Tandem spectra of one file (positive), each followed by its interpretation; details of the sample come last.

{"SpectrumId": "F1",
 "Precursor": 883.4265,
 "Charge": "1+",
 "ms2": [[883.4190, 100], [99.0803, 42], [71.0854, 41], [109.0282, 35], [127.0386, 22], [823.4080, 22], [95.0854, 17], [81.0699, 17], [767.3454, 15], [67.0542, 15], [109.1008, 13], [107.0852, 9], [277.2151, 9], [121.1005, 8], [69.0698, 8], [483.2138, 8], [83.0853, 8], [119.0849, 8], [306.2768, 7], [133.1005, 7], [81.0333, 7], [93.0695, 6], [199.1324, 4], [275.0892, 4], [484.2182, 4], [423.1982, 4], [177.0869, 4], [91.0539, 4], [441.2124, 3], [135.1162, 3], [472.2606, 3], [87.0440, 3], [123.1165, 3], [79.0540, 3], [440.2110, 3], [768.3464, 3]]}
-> Losses from the precursor: C2H4O2 to 823.4080. Low-mass fragments fit 135.1162 C10H15+, 133.1005 C10H13+, 127.0386 C6H7O3+, 123.1165 C9H15+, 121.1005 C9H13+, 119.0849 C9H11+, 109.1008 C8H13+, 109.0282 C6H5O2+, 107.0852 C8H11+, 99.0803 C6H11O+, 95.0854 C7H11+, 93.0695 C7H9+, 91.0539 C7H7+, 87.0440 C4H7O2+, 83.0853 C6H11+, 81.0699 C6H9+, 81.0333 C5H5O+, 79.0540 C6H7+, 71.0854 C5H11+, 69.0698 C5H9+, 67.0542 C5H7+. RT 583 s.

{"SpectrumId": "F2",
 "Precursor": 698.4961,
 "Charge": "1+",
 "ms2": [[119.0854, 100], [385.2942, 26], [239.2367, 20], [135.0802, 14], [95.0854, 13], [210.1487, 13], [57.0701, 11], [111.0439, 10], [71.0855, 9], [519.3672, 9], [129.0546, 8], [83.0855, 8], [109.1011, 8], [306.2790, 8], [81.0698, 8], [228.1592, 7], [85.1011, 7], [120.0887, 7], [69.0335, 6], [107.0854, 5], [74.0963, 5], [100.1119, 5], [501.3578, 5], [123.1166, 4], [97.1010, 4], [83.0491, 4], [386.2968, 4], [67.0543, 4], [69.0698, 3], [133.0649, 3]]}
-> Low-mass fragments fit 135.0802 C9H11O+, 129.0546 C6H9O3+, 119.0854 C9H11+, 111.0439 C6H7O2+, 109.1011 C8H13+, 107.0854 C8H11+, 95.0854 C7H11+, 85.1011 C6H13+, 83.0855 C6H11+, 81.0698 C6H9+, 74.0963 C4H12N+, 71.0855 C5H11+, 69.0335 C4H5O+, 57.0701 C4H9+. Tentative formulas, best first: C42H68NO7+ 0.26. RT 588 s.

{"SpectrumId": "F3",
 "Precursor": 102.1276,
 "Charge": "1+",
 "ms2": [[102.1276, 100, "C6H16N+ (precursor)"], [74.0963, 11, "C4H12N+"], [59.0605, 6], [57.0701, 4, "C4H9+"], [58.0653, 4, "C3H8N+"], [72.0807, 2, "C4H10N+"], [56.0496, 2], [60.0557, 2], [84.0809, 1], [60.0445, 1], [85.0284, 1], [74.0599, 1], [60.0639, 1]]}
-> Tentatively Triethylamine, CCN(CC)CC (C6H15N, [M+H]+). Class: Organonitrogen compounds. Confidence 0.61. RT 583 s.
Ranked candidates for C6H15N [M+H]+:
  61% Triethylamine, CCN(CC)CC
  4% N,N-dimethylbutylamine, CCCCN(C)C
  3% hexylamine, CCCCCCN
  32% something else

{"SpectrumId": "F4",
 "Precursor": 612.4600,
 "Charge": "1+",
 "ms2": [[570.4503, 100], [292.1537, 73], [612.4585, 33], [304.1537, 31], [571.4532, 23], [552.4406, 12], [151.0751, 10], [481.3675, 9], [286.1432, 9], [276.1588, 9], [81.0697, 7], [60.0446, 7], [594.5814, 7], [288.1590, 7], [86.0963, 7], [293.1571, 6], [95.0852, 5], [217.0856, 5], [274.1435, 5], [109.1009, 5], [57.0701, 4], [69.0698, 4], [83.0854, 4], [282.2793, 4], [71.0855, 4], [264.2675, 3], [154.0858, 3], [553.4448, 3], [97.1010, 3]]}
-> Losses from the precursor: C2H2O to 570.4503, C2H4O2 to 552.4406. Tentative formulas, best first: C38H62NO5+ 0.56. If C38H62NO5+: fragment formulas: 570.4503 C36H60NO4+, 552.4406 C36H58NO3+, 481.3675 C32H49O3+, 304.1537 C17H22NO4+, 292.1537 C16H22NO4+, 288.1590 C17H22NO3+, 286.1432 C17H20NO3+, 282.2793 C18H36NO+, 276.1588 C16H22NO3+, 274.1435 C16H20NO3+, 217.0856 C13H13O3+, 151.0751 C9H11O2+, 109.1009 C8H13+, 95.0852 C7H11+, 83.0854 C6H11+, 81.0697 C6H9+, 71.0855 C5H11+, 69.0698 C5H9+, 57.0701 C4H9+. RT 583 s.

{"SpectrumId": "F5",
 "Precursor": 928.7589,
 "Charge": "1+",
 "ms2": [[81.0698, 100, "C6H9+"], [95.0853, 81, "C7H11+"], [67.0542, 81, "C5H7+"], [613.4805, 57, "C39H65O5+"], [109.1010, 53, "C8H13+"], [93.0698, 49, "C7H9+"], [599.5013, 46, "C39H67O4+"], [121.1010, 41, "C9H13+"], [277.2155, 38, "C18H29O2+"], [107.0854, 34, "C8H11+"], [69.0698, 33, "C5H9+"], [79.0542, 32, "C6H7+"], [133.1010, 30, "C10H13+"], [83.0854, 30, "C6H11+"], [293.2114, 29, "C18H29O3+"], [275.2002, 26, "C18H27O2+"], [135.1165, 26, "C10H15+"], [123.1165, 24, "C9H15+"], [149.1323, 24, "C11H17+"], [119.0852, 23, "C9H11+"], [91.0539, 23, "C7H7+"], [105.0697, 23, "C8H9+"], [337.2724, 23, "C21H37O3+"], [99.0803, 22, "C6H11O+"], [631.4922, 21, "C39H67O6+"], [147.1166, 21, "C11H15+"], [161.1323, 20, "C12H17+"], [97.1010, 18, "C7H13+"], [614.4819, 18], [531.4034, 17, "C33H55O5+"], [71.0855, 17, "C5H11+"], [601.5184, 17, "C39H69O4+"], [491.3716, 16, "C30H51O5+"], [159.1165, 15, "C12H15+"], [629.4752, 15, "C39H65O6+"], [145.1009, 14, "C11H13+"]]}
-> Best ion formula, uncertain: C57H102NO8+. RT 578 s.

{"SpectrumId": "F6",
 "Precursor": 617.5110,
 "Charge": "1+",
 "ms2": [[617.5120, 100, "C39H69O5+ (precursor)"], [306.2784, 65], [81.0698, 32, "C6H9+"], [95.0854, 31, "C7H11+"], [62.0602, 23], [109.1010, 20, "C8H13+"], [67.0542, 20, "C5H7+"], [324.2886, 16], [307.2831, 16], [121.1010, 16, "C9H13+"], [69.0699, 15, "C5H9+"], [599.5020, 15, "C39H67O4+"], [83.0854, 14, "C6H11+"], [135.1166, 13, "C10H15+"], [93.0697, 12, "C7H9+"], [97.1011, 11, "C7H13+"], [107.0854, 11, "C8H11+"], [123.1166, 11, "C9H15+"], [339.2882, 10, "C21H39O3+"], [133.1009, 8, "C10H13+"], [149.1321, 8, "C11H17+"], [119.0854, 8, "C9H11+"], [261.2213, 7, "C18H29O+"], [525.4656, 7, "C36H61O2+"], [137.1322, 7, "C10H17+"], [57.0701, 7, "C4H9+"], [335.2568, 6, "C21H35O3+"], [55.0545, 6, "C4H7+"], [163.1479, 6, "C12H19+"], [145.1012, 6, "C11H13+"], [147.1163, 6, "C11H15+"], [79.0541, 6, "C6H7+"], [161.1321, 5, "C12H17+"], [105.0696, 5, "C8H9+"], [337.2729, 5, "C21H37O3+"], [131.0852, 5, "C10H11+"]]}
-> Best ion formula, uncertain: C39H69O5+. Confidence 0.70. RT 584 s.

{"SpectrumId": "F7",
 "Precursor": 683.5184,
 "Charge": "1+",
 "ms2": [[308.1486, 100, "C16H22NO5+"], [244.1328, 19, "C15H18NO2+"], [290.1380, 17, "C16H20NO4+"], [262.1433, 17, "C15H20NO3+"], [257.0804, 13, "C15H13O4+"], [216.1381, 13, "C14H18NO+"], [234.1484, 12, "C14H20NO2+"], [364.2111, 11, "C20H30NO5+"], [280.1538, 11, "C15H22NO4+"], [229.0854, 9, "C14H13O3+"], [309.1519, 9], [326.1590, 7, "C16H24NO6+"], [382.2213, 6, "C20H32NO6+"], [272.1277, 5, "C16H18NO3+"], [109.1010, 5, "C8H13+"], [331.1545, 5, "C19H23O5+"], [119.0853, 5, "C9H11+"], [71.0855, 5, "C5H11+"], [405.2246, 4], [433.2220, 4], [60.0446, 4], [359.1476, 4], [57.0701, 4], [217.1218, 3], [95.0854, 3], [218.1532, 3]]}
-> Best ion formula, uncertain: C38H71N2O8+. Confidence 0.58. RT 580 s.

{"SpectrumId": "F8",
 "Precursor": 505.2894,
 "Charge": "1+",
 "ms2": [[393.1638, 100, "C21H30O3PS+"], [337.1013, 57, "C17H22O3PS+"], [281.0389, 40, "C13H14O3PS+"], [449.2263, 29, "C25H38O3PS+"], [394.1673, 11], [57.0701, 10, "C4H9+"], [338.1046, 5], [505.2853, 4, "C29H46O3PS+ (precursor)"], [450.2298, 4]]}
-> Best ion formula, uncertain: C29H46O3PS+. A better scan would help confirm this. Confidence 0.72. RT 579 s.
Ranked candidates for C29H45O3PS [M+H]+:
  10% CSP(=O)(Oc1ccc(C(C)(C)C)cc1C(C)(C)C)Oc1ccc(C(C)(C)C)cc1C(C)(C)C (in silico)
  90% something else

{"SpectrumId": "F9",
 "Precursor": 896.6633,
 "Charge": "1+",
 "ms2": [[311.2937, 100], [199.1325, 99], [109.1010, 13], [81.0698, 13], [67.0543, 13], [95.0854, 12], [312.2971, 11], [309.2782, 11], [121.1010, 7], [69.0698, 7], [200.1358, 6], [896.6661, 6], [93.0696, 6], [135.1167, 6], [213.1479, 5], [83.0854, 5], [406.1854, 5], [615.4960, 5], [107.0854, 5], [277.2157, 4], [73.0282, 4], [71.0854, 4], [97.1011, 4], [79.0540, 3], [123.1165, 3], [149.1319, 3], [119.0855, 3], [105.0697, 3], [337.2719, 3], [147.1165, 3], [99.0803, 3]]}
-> Low-mass fragments fit 135.1167 C10H15+, 121.1010 C9H13+, 109.1010 C8H13+, 95.0854 C7H11+, 93.0696 C7H9+, 83.0854 C6H11+, 81.0698 C6H9+, 69.0698 C5H9+, 67.0543 C5H7+. RT 581 s.

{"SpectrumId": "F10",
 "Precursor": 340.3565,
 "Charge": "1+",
 "ms2": [[340.3566, 100, "C22H46NO+ (precursor)"], [88.0756, 6, "C4H10NO+"], [102.0912, 4, "C5H12NO+"], [57.0701, 3, "C4H9+"], [71.0855, 2, "C5H11+"], [97.1011, 2, "C7H13+"], [252.1588, 2], [83.0853, 2, "C6H11+"], [145.1007, 1], [181.1217, 1], [69.0699, 1, "C5H9+"], [125.0958, 1, "C8H13O+"], [196.1335, 1], [116.1071, 1, "C6H14NO+"], [74.0963, 1, "C4H12N+"], [74.0599, 1, "C3H8NO+"], [171.1167, 1], [309.1864, 1], [95.0852, 1, "C7H11+"], [85.1010, 1, "C6H13+"], [100.0756, 1, "C5H10NO+"], [233.9526, 1], [55.0545, 1, "C4H7+"], [99.0803, 1, "C6H11O+"], [81.0697, 1, "C6H9+"], [182.1171, 1], [97.0645, 1, "C6H9O+"], [121.1006, 1, "C9H13+"], [283.1551, 1]]}
-> Tentatively Docosanamide, CCCCCCCCCCCCCCCCCCCCCC(N)=O or a related isomer (C22H45NO, [M+H]+). Class: Fatty Acyls. Confidence 0.61. RT 586 s.
Ranked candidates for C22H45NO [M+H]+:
  61% Docosanamide, CCCCCCCCCCCCCCCCCCCCCC(N)=O
  39% something else

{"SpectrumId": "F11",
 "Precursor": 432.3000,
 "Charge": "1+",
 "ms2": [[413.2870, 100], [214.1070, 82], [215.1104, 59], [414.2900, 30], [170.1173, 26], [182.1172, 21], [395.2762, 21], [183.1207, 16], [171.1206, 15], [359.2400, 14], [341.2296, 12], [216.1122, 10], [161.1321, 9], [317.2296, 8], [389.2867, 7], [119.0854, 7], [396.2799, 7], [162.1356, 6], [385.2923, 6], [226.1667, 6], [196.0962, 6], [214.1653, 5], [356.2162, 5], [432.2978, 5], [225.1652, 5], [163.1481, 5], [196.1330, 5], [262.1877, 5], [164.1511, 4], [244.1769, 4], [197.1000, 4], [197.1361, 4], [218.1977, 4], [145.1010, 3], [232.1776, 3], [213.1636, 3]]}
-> Low-mass fragments fit 170.1173 C9H16NO2+, 161.1321 C12H17+, 119.0854 C9H11+. RT 582 s.

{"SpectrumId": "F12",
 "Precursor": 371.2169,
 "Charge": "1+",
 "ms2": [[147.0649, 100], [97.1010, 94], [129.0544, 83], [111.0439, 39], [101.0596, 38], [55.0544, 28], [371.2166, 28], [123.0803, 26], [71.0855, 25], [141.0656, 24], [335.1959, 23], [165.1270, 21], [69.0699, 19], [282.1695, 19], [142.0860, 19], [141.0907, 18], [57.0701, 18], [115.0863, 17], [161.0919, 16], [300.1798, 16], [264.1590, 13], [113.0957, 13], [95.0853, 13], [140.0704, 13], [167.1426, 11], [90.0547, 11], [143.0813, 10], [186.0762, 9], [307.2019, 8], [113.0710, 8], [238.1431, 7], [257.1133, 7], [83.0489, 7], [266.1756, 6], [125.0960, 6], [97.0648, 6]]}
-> Losses from the precursor: 2 H2O to 335.1959. Tentative formulas, best first: C18H31N2O6+ 0.79. The first would be C18H30N2O6 as [M+H]+. If C18H31N2O6+: fragments: 335.1959 C18H27N2O4+, 307.2019 C17H27N2O3+, 300.1798 C15H26NO5+, 282.1695 C15H24NO4+, 264.1590 C15H22NO3+, 257.1133 C11H17N2O5+, 238.1431 C13H20NO3+, 186.0762 C8H12NO4+, 167.1426 C11H19O+, 165.1270 C11H17O+, 161.0919 C6H13N2O3+, 147.0649 C6H11O4+, 143.0813 C6H11N2O2+, 142.0860 C7H12NO2+, 141.0907 C8H13O2+, 141.0656 C6H9N2O2+, 140.0704 C7H10NO2+, 129.0544 C6H9O3+, 125.0960 C8H13O+, 123.0803 C8H11O+, 115.0863 C5H11N2O+, 113.0957 C7H13O+, 113.0710 C5H9N2O+, 111.0439 C6H7O2+, 101.0596 C5H9O2+, 97.1010 C7H13+, 97.0648 C6H9O+, 95.0853 C7H11+, 90.0547 C3H8NO2+, 83.0489 C5H7O+, 71.0855 C5H11+, 69.0699 C5H9+, 57.0701 C4H9+, 55.0544 C4H7+. RT 579 s.

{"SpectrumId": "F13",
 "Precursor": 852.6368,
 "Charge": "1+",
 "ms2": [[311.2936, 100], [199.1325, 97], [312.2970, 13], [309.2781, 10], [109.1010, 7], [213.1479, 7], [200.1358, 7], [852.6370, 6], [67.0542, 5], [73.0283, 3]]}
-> Low-mass fragments fit 109.1010 C8H13+, 67.0542 C5H7+. RT 581 s.

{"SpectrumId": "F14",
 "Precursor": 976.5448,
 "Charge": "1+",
 "ms2": [[109.0282, 100, "C6H5O2+"], [99.0803, 35, "C6H11O+"], [127.0387, 32, "C6H7O3+"], [169.0491, 32, "C8H9O4+"], [71.0854, 17, "C5H11+"], [139.0388, 7, "C7H7O3+"], [81.0334, 6, "C5H5O+"], [97.0282, 6, "C5H5O2+"], [267.1221, 4]]}
-> Ion C48H82NO19+, likely [M+NH4]+ of C48H78O19; structure open. Confidence 0.75. RT 582 s.

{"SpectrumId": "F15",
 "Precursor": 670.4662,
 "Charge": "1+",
 "ms2": [[119.0854, 100, "C9H11+"], [385.2942, 19, "C22H41O5+"], [239.2366, 18, "C16H31O+"], [95.0854, 16, "C7H11+"], [135.0803, 13, "C9H11O+"], [71.0855, 11, "C5H11+"], [109.1011, 11, "C8H13+"], [111.0439, 11, "C6H7O2+"], [81.0698, 10, "C6H9+"], [57.0701, 10, "C4H9+"], [83.0854, 9, "C6H11+"], [129.0544, 8, "C6H9O3+"], [85.1011, 7, "C6H13+"], [519.3674, 6, "C31H51O6+"], [337.2729, 6, "C21H37O3+"], [97.1011, 6, "C7H13+"], [67.0543, 6, "C5H7+"], [69.0699, 5, "C5H9+"], [670.4729, 5, "C40H64NO7+ (precursor)"], [123.1166, 5, "C9H15+"], [69.0335, 5, "C4H5O+"], [120.0887, 5], [107.0854, 5, "C8H11+"], [83.0489, 4], [133.0645, 4], [355.2838, 3], [501.3552, 3], [121.1010, 3]]}
-> Ion C40H64NO7+, likely [M+NH4]+ of C40H60O7; structure open. A better scan would help confirm this. Confidence 0.75. RT 587 s.

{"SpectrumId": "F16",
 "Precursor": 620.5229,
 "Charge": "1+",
 "ms2": [[279.2312, 100, "C18H31O2+"], [95.0854, 71, "C7H11+"], [81.0698, 63, "C6H9+"], [109.1010, 50, "C8H13+"], [67.0542, 36, "C5H7+"], [123.1165, 31, "C9H15+"], [277.2158, 30, "C18H29O2+"], [135.1166, 20, "C10H15+"], [59.0494, 20, "C3H7O+"], [69.0699, 19, "C5H9+"], [93.0698, 18, "C7H9+"], [137.1325, 18, "C10H17+"], [83.0854, 17, "C6H11+"], [107.0855, 17, "C8H11+"], [121.1009, 16, "C9H13+"], [297.2405, 15], [147.1164, 14, "C11H15+"], [97.1010, 13, "C7H13+"], [261.2205, 13, "C18H29O+"], [280.2352, 11], [149.1322, 11, "C11H17+"], [119.0855, 11, "C9H11+"], [70.0778, 11], [57.0701, 10, "C4H9+"], [161.1320, 10, "C12H17+"], [163.1481, 10, "C12H19+"], [159.1161, 9, "C12H15+"], [133.1009, 9, "C10H13+"], [262.2527, 9, "C18H32N+"], [263.2563, 8], [55.0545, 8, "C4H7+"], [341.2054, 8], [173.1321, 7, "C13H17+"], [193.1582, 7, "C13H21O+"], [223.1693, 7, "C14H23O2+"], [173.1529, 7, "C10H21O2+"]]}
-> Ion C38H70NO5+, likely [M+NH4]+ of C38H66O5; structure open. Confidence 0.74. RT 582 s.

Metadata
Species: Alternaria
Instrument: Q Exactive
Method: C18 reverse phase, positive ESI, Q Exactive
Time: 3 weeks
Extract: ethyl acetate
Material: fungal culture extract
Project: Chemical and Genetic Fungal Diversity
Accession: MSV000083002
